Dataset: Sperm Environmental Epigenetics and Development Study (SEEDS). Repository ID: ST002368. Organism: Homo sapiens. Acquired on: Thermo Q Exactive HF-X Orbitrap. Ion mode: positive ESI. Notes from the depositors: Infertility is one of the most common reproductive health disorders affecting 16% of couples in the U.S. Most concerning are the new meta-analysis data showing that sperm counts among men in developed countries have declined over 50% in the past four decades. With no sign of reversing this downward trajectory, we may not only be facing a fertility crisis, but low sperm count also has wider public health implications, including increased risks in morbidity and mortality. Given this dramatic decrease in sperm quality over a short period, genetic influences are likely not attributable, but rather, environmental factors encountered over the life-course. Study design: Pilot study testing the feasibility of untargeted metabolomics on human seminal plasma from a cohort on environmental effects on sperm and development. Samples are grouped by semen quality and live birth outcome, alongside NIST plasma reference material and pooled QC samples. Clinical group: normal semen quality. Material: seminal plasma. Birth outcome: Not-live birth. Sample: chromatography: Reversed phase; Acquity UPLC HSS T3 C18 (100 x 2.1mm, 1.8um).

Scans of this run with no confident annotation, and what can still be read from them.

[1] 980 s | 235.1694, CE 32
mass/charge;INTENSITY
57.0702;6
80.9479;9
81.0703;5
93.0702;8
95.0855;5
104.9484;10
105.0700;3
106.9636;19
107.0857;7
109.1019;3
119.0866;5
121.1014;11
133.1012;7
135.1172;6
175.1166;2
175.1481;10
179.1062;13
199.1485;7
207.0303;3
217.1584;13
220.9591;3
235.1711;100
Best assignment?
Neutral losses: H2O to 217.1584, 2 H2O to 199.1485, C4H8 to 179.1062, C2H4O2 to 175.1481. By mass alone: 135.1172 C10H15+, 133.1012 C10H13+, 121.1014 C9H13+, 107.0857 C8H11+, 105.0700 C8H9+, 95.0855 C7H11+, 93.0702 C7H9+, 81.0703 C6H9+, 57.0702 C4H9+. The spectrum may be mixed.

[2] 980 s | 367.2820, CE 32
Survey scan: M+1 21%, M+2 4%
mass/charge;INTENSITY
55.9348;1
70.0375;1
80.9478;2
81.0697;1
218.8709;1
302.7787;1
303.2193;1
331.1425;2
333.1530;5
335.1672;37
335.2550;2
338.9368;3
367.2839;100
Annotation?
Tentative composition C20H40NaO4+. Another ion of the same compound would help confirm this.

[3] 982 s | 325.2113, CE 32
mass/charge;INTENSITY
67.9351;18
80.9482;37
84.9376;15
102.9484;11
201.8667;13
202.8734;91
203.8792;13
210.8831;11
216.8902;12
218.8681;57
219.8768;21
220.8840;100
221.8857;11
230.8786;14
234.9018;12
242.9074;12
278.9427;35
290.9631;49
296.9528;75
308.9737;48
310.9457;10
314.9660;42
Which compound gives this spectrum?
Unassigned. The spectrum may be mixed.
